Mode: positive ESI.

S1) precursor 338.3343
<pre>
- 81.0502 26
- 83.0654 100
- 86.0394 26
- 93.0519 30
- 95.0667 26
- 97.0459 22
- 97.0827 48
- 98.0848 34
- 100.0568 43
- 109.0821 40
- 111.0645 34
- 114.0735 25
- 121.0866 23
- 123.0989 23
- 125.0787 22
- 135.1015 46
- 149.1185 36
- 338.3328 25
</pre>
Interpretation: Small ions: 135.1015 C6H15O3+, 121.0866 C5H13O3+. It comes off at 6.4 min.

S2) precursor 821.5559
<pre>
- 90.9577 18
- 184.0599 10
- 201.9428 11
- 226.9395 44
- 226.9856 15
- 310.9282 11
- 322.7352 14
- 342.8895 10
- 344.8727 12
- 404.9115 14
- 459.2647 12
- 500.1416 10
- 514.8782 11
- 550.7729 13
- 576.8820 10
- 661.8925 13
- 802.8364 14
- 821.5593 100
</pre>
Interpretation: Best ion formula, uncertain: C48H78NaO9+. This ion alone may not settle the call. Much of the strong signal is not assigned to this ion. It comes off at 6.8 min.

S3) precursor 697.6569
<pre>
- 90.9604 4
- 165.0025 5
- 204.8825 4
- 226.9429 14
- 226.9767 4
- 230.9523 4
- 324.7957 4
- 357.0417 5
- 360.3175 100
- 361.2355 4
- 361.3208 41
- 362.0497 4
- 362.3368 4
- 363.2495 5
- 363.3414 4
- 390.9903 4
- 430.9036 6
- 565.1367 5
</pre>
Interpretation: The ion is C44H86N2NaO2+. A better scan would help confirm this. Much of the strong signal is not assigned to this ion. It comes off at 6.4 min.

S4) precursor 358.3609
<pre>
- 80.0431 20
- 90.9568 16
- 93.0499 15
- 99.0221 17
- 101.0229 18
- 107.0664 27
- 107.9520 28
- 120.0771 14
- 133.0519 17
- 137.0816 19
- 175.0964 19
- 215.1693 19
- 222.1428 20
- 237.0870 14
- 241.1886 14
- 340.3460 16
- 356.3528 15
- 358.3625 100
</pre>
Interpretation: Small ions: 101.0229 C4H5O3+. It comes off at 6.2 min.

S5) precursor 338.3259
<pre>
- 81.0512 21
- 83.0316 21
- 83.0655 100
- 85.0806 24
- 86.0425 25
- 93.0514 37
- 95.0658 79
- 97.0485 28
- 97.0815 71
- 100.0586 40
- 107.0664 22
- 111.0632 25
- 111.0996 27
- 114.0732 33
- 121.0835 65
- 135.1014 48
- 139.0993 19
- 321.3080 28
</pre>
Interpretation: Small ions: 135.1014 C6H15O3+. It comes off at 6.3 min.

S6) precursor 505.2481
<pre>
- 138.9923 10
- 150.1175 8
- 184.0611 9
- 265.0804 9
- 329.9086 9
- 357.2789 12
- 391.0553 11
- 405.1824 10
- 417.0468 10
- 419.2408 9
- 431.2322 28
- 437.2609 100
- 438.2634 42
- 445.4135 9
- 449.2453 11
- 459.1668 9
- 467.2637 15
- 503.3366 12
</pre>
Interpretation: Best ion formula, uncertain: C25H37N4O5S+. A better scan would help confirm this. It comes off at 5.8 min.

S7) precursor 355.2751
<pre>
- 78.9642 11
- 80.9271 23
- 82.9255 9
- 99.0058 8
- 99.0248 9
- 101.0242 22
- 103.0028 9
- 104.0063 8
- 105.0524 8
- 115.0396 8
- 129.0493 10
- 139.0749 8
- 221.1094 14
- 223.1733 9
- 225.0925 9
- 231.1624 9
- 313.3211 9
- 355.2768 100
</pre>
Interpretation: Small ions: 115.0396 C5H7O3+, 103.0028 C3H3O4+, 101.0242 C4H5O3+. It comes off at 6.7 min.

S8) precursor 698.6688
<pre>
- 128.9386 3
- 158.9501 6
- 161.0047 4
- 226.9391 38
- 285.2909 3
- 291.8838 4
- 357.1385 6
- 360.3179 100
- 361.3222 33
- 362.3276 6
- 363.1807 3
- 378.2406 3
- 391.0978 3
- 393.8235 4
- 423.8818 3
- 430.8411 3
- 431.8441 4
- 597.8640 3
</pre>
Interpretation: Best ion formula, uncertain: C43H88NO5+. A better scan would help confirm this. Much of the strong signal is not assigned to this ion. It comes off at 6.5 min.

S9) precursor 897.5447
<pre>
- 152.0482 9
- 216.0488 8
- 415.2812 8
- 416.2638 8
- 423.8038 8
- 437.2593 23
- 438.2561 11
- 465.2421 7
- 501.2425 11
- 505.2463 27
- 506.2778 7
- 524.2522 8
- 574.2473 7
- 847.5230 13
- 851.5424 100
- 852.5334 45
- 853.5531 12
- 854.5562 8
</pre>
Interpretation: Precursor loses CO2 to 853.5531, CH2O2 to 851.5424. It comes off at 5.8 min.

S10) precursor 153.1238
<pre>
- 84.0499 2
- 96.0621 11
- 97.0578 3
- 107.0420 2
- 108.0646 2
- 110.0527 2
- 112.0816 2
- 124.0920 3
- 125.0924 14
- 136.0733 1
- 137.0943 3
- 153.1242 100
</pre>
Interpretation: Precursor loses C2H4 to 125.0924. Small ions: 108.0646 C3H10NO3+. It comes off at 6.9 min.

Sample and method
Instrument: maXis
Study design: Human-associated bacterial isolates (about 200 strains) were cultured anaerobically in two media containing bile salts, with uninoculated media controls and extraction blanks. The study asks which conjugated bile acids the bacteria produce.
Strain: Prevotella amnii CRIS 21A_A
Time: 72 h anaerobic incubation
Extract: methanol
Medium: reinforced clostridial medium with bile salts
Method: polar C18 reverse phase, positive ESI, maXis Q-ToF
Run type: medium control
Project: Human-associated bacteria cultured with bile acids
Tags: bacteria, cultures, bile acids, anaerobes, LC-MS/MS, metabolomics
